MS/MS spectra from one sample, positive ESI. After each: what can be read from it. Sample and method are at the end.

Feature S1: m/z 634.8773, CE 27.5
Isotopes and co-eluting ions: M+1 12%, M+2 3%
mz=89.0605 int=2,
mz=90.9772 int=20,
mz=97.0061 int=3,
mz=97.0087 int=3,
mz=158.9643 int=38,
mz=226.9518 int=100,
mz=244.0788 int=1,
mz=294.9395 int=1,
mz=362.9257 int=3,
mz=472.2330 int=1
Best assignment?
Likely inorganic or metal-containing ion. Retention 12.4 min.

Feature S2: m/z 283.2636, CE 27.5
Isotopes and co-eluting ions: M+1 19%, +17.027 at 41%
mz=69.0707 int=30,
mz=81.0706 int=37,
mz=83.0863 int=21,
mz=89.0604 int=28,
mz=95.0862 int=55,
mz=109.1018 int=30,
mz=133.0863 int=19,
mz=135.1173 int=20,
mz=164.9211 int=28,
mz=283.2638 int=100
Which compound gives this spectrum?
Ion C18H35O2+, likely [M+H]+ of C18H34O2; structure open. Retention 12.4 min.
Peak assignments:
283.2638: C18H35O2+ (precursor)
135.1173: C10H15+ loss of C8H20O2
109.1018: C8H13+ loss of C10H22O2
95.0862: C7H11+ loss of C11H24O2
83.0863: C6H11+
81.0706: C6H9+
69.0707: C5H9+

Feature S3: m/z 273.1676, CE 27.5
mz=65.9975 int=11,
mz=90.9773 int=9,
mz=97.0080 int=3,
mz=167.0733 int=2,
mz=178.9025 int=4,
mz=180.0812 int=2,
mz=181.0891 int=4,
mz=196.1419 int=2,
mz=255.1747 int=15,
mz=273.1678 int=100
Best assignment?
The ion is C12H26NaO5+. Another ion of the same compound would help confirm this. The spectrum may be mixed. Retention 12.4 min.

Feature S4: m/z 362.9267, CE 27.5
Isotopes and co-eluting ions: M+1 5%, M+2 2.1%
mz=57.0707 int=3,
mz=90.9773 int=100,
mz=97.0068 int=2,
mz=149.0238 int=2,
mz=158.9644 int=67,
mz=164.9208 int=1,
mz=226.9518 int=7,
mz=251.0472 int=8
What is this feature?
Likely salt cluster ion: C5H5O10Na6+. Retention 12.4 min.

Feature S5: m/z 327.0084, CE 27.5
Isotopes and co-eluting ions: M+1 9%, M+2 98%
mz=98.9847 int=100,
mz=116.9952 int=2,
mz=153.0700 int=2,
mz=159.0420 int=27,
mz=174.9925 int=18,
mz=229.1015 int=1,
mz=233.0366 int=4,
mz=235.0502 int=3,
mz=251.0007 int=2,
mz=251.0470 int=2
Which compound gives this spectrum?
Best ion formula, uncertain: C9H19Cl3O4P+. Retention 12.4 min.

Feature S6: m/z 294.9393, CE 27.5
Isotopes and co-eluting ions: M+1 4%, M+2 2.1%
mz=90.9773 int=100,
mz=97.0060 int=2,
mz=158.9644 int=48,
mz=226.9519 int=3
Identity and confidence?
Likely inorganic or metal-containing ion. Retention 12.4 min.

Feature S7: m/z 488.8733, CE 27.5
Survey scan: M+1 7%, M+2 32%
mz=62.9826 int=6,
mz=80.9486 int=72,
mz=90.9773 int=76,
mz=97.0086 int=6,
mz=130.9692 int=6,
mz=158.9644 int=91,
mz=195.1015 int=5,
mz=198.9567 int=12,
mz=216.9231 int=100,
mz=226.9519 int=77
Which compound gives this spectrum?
Likely inorganic or metal-containing ion. Retention 12.4 min.

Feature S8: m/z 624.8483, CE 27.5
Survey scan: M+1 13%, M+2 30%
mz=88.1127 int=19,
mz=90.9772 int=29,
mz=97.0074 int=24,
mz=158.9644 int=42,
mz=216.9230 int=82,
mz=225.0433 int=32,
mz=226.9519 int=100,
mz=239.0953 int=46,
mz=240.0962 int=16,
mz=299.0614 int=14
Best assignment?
Likely inorganic or metal-containing ion. Retention 12.5 min.

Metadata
Organism or sample type: Homo sapiens
Instrument: Thermo Q Exactive Orbitrap
Strain: TERT-hWA
Treatment: adipogenic differentiation cocktail
Extract: hexane phase
Material: Adipocyte spheroids
Method: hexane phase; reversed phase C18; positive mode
Time: day 0
Dataset: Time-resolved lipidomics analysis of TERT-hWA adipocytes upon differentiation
